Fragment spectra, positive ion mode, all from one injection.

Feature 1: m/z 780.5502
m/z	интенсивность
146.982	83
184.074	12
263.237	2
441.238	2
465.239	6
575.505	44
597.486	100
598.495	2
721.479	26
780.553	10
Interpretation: Likely formula C42H80NO8P ([M+Na]+, ion C42H80NNaO8P+). Likely class: Glycerophospholipids. RT 1157 s.
Fragment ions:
146.982 = C2H5NaO4P+
465.239 = C23H39NaO6P+
721.479 = C39H71NaO8P+ (loss of C3H9N)
780.553 = precursor

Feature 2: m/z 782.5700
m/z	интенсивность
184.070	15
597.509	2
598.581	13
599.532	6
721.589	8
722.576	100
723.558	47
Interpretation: Best ion formula, uncertain: C44H81NO8P+. This scan alone may not settle the call. RT 1148 s.

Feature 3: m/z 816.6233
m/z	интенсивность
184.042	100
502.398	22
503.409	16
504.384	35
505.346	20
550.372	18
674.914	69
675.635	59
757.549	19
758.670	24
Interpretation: Best ion formula, uncertain: C44H87N3O8P+. This ion alone may not settle the call. RT 1156 s.

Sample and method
MS platform: LTQ Velos ETD
Method: LC-MS/MS lipidomics, positive mode
Run type: pooled QC
Data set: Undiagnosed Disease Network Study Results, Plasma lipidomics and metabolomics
